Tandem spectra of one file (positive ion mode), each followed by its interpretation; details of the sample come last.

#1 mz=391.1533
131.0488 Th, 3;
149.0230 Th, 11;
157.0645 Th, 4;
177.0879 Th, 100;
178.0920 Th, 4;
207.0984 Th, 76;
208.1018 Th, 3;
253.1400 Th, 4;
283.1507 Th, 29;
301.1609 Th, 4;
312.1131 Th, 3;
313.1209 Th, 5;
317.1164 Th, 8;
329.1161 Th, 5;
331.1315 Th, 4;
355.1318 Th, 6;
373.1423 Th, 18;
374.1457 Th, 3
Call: Losses from the precursor: H2O to 373.1423. Tentative composition C24H23O5+. This ion alone may not settle the call. Some main peaks are unassigned, so the spectrum may be mixed. Observed at 260 s.

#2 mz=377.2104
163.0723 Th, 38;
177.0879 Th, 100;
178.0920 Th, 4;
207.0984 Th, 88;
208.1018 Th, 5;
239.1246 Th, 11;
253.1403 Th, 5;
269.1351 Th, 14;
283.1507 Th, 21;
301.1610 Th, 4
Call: Tentative composition C25H29O3+. This ion alone may not settle the call. Some main peaks are unassigned, so the spectrum may be mixed. Observed at 260 s.

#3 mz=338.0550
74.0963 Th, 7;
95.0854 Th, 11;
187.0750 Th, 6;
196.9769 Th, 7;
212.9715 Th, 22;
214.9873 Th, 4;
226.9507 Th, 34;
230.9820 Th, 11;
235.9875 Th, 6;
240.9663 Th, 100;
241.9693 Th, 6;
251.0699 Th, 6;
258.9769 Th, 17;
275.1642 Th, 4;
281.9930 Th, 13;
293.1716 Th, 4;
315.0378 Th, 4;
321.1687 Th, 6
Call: Reads as inorganic or metal-containing ion. Observed at 262 s.

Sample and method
Organism or sample type: Alternaria
MS platform: Q Exactive
Extract: ethyl acetate
Material: fungal culture extract
Method: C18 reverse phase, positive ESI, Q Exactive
Time: 3 weeks
Project: Chemical and Genetic Fungal Diversity
Tags: LCMS, ALTERNARIA
